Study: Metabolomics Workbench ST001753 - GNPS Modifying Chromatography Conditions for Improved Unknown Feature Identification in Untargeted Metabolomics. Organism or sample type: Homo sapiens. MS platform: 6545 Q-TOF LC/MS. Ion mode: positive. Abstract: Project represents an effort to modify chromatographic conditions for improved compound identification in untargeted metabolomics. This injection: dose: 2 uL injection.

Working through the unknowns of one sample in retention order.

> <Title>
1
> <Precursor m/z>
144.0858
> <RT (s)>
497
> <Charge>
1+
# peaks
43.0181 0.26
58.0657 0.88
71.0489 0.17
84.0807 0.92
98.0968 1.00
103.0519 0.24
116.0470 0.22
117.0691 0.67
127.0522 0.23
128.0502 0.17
By mass alone: 98.0968 C6H12N+, 84.0807 C5H10N+, 58.0657 C3H8N+. Commonly read as 84.0807 (lysine or pipecolate immonium), though other structures fit.

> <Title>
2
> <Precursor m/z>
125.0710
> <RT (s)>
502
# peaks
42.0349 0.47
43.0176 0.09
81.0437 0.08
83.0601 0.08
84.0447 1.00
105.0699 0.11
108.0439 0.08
Ion formula probably C6H9N2O+. The call may need more than this one scan. Confidence 0.63.
Assigned peaks: 108.0439: C6H6NO+ (NH3 lost) | 84.0447: C4H6NO+ (C2H3N lost) | 83.0601: C4H7N2+ (C2H2O lost) | 81.0437: C4H5N2+ (C2H4O lost) | 43.0176: C2H3O+ (C4H6N2 lost) | 42.0349: C2H4N+ (C4H5NO lost)

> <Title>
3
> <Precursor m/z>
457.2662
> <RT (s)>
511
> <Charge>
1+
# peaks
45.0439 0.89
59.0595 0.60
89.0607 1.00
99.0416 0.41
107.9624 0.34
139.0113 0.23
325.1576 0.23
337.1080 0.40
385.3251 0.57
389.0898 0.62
By mass alone: 89.0607 C4H9O2+, 59.0595 C2H7N2+. Commonly read as 89.0607 (polyethylene glycol unit), though other structures fit.

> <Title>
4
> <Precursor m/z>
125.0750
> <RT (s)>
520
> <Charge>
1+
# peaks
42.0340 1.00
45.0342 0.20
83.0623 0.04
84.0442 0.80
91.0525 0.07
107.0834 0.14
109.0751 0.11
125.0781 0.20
Unassigned.

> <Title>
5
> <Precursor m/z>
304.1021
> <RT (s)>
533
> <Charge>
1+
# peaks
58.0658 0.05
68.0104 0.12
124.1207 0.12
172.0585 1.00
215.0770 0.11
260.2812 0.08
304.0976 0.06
Ion formula probably C11H15N5NaO4+. Confidence 0.66.
Assigned peaks: 304.0976: C11H15N5NaO4+ (precursor) | 215.0770: C7H11N4O4+ (C4H4NNa lost) | 172.0585: C6H7N5Na+ (C5H8O4 lost) | 68.0104: CH3NNaO+ | 58.0658: C3H8N+
Structure candidates for C11H15N5O4 [M+Na]+, most likely first: 0.35 1-Methyladenosine, Cn1cnc2c(ncn2C2OC(CO)C(O)C2O)c1=N | 0.65 something else

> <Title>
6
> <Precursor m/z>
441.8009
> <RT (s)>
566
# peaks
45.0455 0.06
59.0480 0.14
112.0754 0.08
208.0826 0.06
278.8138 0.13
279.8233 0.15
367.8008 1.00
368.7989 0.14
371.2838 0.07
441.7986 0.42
Neutral losses: C2H2O3 to 367.8008. By mass alone: 59.0480 C3H7O+.

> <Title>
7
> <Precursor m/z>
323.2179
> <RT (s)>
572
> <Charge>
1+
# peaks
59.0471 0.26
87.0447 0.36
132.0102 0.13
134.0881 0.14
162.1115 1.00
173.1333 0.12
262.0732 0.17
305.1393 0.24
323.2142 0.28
Ion formula probably C14H31N2O6+. This ion alone may not settle the call. Confidence 0.59.
Assigned peaks: 323.2142: C14H31N2O6+ (precursor) | 173.1333: C13H17+ (CH14N2O6 lost) | 162.1115: C7H16NO3+ (C7H15NO3 lost) | 87.0447: C4H7O2+

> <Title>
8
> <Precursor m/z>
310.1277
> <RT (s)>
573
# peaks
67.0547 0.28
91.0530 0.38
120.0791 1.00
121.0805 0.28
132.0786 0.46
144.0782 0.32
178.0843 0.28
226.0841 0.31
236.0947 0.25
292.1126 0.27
Ion formula probably C15H20NO6+. Confidence 0.59.
Assigned peaks: 226.0841: C11H14O5+• | 91.0530: C7H7+ | 67.0547: C5H7+

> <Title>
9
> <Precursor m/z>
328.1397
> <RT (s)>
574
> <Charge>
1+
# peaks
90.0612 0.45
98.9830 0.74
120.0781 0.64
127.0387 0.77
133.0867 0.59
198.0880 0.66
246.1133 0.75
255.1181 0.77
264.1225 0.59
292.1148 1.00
Ion formula probably C15H22NO7+. Confidence 0.81.
Assigned peaks: 264.1225: C14H18NO4+ (CH2O2 + H2O lost) | 246.1133: C14H16NO3+ (CH6O4 lost) | 198.0880: C10H14O4+• | 133.0867: C6H13O3+ (C9H9NO4 lost) | 127.0387: C6H7O3+

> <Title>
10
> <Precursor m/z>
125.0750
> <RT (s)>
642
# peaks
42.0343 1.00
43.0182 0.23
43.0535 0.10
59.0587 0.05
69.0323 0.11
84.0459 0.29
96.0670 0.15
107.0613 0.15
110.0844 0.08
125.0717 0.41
Unknown.

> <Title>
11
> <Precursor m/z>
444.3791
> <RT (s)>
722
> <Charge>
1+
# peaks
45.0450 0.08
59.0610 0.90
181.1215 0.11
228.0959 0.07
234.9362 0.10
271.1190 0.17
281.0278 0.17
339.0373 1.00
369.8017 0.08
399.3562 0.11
Neutral losses: CH3NO to 399.3562. By mass alone: 59.0610 C2H7N2+.

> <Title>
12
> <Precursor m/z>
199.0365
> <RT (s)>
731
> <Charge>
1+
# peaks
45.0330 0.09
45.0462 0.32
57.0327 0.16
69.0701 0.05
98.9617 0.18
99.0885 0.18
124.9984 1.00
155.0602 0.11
By mass alone: 57.0327 C3H5O+, 45.0330 C2H5O+.

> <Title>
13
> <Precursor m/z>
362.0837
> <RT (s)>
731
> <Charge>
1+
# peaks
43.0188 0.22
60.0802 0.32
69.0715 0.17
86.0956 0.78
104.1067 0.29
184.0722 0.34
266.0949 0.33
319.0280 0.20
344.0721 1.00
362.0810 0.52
Neutral losses: H2O to 344.0721. By mass alone: 104.1067 C5H14NO+, 86.0956 C5H12N+, 60.0802 C3H10N+, 43.0188 C2H3O+. Commonly read as 104.1067 (choline), though other structures fit. Tentative formulas, best first: C13H20N3O5S2+ 0.18.

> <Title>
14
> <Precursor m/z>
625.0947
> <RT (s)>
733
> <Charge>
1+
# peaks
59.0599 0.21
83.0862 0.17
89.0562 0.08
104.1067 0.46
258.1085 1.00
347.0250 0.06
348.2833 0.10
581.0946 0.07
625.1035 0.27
By mass alone: 104.1067 C5H14NO+, 83.0862 C6H11+, 59.0599 C2H7N2+. Commonly read as 104.1067 (choline), though other structures fit.

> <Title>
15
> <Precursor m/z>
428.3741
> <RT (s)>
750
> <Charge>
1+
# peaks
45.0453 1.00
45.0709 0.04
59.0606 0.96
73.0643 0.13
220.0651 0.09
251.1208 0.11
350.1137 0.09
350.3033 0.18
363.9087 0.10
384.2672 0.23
Ion formula probably C25H50NO4+. Much of the strong signal is not assigned to this ion.

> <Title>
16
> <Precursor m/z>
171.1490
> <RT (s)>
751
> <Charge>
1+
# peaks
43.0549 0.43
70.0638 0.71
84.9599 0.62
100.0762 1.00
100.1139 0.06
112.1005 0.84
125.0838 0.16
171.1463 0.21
Likely formula C9H18N2O ([M+H]+, ion C9H19N2O+). Confidence 0.87.
Assigned peaks: 100.0762: C5H10NO+ (C4H9N lost) | 70.0638: C4H8N+ (C5H11NO lost) | 43.0549: C3H7+ (C6H12N2O lost)

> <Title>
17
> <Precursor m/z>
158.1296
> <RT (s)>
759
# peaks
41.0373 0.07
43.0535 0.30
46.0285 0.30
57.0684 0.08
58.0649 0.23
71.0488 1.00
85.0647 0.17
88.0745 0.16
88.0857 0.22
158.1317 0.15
Ion formula probably C7H16N3O+. A better scan would help confirm this. Confidence 0.73.
Assigned peaks: 88.0857: C3H10N3+ (C4H6O lost) | 88.0745: C4H10NO+ (C3H6N2 lost) | 85.0647: C5H9O+ (C2H7N3 lost) | 71.0488: C4H7O+ (C3H9N3 lost) | 58.0649: C3H8N+ (C4H8N2O lost) | 46.0285: CH4NO+ (C6H12N2 lost) | 43.0535: C3H7+ (C4H9N3O lost) | 41.0373: C3H5+ (C4H11N3O lost)

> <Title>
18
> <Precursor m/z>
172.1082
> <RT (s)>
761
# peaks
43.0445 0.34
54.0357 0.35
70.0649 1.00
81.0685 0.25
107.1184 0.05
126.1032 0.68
Likely formula C7H13N3O2 ([M+H]+, ion C7H14N3O2+). Confidence 0.90.
Assigned peaks: 126.1032: C6H12N3+ (CH2O2 lost) | 70.0649: C4H8N+ (C3H6N2O2 lost)

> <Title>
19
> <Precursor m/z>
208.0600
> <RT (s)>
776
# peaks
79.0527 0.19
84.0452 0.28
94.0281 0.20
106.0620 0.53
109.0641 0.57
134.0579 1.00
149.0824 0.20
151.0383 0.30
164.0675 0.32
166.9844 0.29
Ion formula probably C10H10NO4+.

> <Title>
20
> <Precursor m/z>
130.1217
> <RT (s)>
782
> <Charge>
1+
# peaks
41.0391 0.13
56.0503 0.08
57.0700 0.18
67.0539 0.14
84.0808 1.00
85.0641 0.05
Likely formula C7H15NO ([M+H]+, ion C7H16NO+). Confidence 0.86.
Assigned peaks: 85.0641: C5H9O+ (C2H7N lost) | 84.0808: C5H10N+ (C2H6O lost) | 67.0539: C5H7+ (C2H9NO lost) | 57.0700: C4H9+ (C3H7NO lost) | 56.0503: C3H6N+ (C4H10O lost) | 41.0391: C3H5+ (C4H11NO lost)

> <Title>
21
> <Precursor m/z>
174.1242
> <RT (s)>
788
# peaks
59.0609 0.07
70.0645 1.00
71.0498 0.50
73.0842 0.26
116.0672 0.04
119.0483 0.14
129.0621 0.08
Tentatively NIO, CC(=N)NCCCC(N)C(=O)O (C7H15N3O2, [M+H]+). Class: Carboxylic acids and derivatives. Confidence 0.61.
Assigned peaks: 71.0498: C4H7O+ (C3H9N3O lost) | 70.0645: C4H8N+ (C3H8N2O2 lost) | 59.0609: C2H7N2+ (C5H9NO2 lost)
Structure candidates for C7H15N3O2 [M+H]+, most likely first: 0.61 NIO, CC(=N)NCCCC(N)C(=O)O | 0.39 something else

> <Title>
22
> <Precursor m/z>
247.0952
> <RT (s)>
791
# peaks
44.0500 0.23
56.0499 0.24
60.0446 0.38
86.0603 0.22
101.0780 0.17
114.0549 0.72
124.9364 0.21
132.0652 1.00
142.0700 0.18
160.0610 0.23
By mass alone: 114.0549 C5H8NO2+, 86.0603 C4H8NO+, 60.0446 C2H6NO+, 56.0499 C3H6N+, 44.0500 C2H6N+.

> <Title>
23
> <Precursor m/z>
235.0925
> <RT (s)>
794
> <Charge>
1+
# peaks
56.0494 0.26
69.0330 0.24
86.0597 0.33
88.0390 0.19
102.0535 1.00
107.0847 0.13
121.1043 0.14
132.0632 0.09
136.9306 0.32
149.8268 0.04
Likely formula C8H14N2O6 ([M+H]+, ion C8H15N2O6+).

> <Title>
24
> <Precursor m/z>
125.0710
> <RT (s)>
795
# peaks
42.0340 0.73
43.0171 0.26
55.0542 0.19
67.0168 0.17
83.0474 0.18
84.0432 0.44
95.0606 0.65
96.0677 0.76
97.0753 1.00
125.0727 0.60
Neutral losses: CO to 97.0753, CH2O to 95.0606. Tentative formulas, best first: C6H9N2O+ 0.88. If right, neutral C6H8N2O, [M+H]+. Under C6H9N2O+: fragments: 97.0753 C5H9N2+, 95.0606 C5H7N2+, 84.0432 C4H6NO+, 67.0168 C4H3O+, 55.0542 C4H7+, 43.0171 C2H3O+, 42.0340 C2H4N+.

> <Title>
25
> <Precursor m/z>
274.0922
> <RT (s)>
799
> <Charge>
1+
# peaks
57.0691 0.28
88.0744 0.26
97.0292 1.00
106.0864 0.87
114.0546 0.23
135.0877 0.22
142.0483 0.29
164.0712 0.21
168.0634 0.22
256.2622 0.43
Ion formula probably C11H16NO7+. Confidence 0.59.
Assigned peaks: 164.0712: C9H10NO2+ (C2H6O5 lost) | 114.0546: C5H8NO2+ (C6H8O5 lost) | 106.0864: C4H12NO2+ (C7H4O5 lost) | 97.0292: C5H5O2+ (C6H11NO5 lost) | 88.0744: C4H10NO+ (C7H6O6 lost) | 57.0691: C4H9+

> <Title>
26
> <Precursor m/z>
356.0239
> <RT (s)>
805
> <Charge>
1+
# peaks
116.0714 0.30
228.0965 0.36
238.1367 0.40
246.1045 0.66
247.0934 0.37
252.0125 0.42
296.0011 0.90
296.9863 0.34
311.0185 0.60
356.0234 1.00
Neutral losses: C2H4O2 to 296.0011. By mass alone: 116.0714 C5H10NO2+.

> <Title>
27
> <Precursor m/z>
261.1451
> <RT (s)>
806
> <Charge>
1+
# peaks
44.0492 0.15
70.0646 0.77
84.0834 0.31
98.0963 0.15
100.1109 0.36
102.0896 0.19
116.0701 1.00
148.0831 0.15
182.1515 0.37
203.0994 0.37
Likely formula C11H20N2O5 ([M+H]+, ion C11H21N2O5+). Class: Carboxylic acids and derivatives. A better scan would help confirm this. Confidence 0.74.
Assigned peaks: 116.0701: C5H10NO2+ (C6H11NO3 lost) | 100.1109: C6H14N+ (C5H7NO5 lost) | 98.0963: C6H12N+ (C5H9NO5 lost) | 70.0646: C4H8N+ (C7H13NO5 lost) | 44.0492: C2H6N+

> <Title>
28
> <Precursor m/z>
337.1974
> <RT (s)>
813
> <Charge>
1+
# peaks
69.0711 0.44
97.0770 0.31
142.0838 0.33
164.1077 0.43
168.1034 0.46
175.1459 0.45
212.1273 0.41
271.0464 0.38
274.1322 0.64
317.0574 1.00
Neutral losses: C6H10O5 to 175.1459. By mass alone: 164.1077 C10H14NO+, 97.0770 C5H9N2+.

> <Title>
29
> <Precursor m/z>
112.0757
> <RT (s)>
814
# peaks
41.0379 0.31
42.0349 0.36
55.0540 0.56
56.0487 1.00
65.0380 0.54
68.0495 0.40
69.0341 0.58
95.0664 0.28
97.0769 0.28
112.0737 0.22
Likely formula C6H9NO ([M+H]+, ion C6H10NO+). Confidence 0.76.
Assigned peaks: 69.0341: C4H5O+ (C2H5N lost) | 68.0495: C4H6N+ (C2H4O lost) | 65.0380: C5H5+ (CH5NO lost) | 56.0487: C3H6N+ (C3H4O lost) | 55.0540: C4H7+ (C2H3NO lost) | 42.0349: C2H4N+ (C4H6O lost) | 41.0379: C3H5+ (C3H5NO lost)

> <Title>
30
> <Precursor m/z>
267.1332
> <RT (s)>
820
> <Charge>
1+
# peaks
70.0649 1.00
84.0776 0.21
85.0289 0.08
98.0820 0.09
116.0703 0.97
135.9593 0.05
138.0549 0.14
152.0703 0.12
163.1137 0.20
By mass alone: 116.0703 C5H10NO2+, 85.0289 C4H5O2+, 70.0649 C4H8N+. Commonly read as 70.0649 (proline immonium), though other structures fit. Tentative formulas, best first: C13H19N2O4+ 0.32.
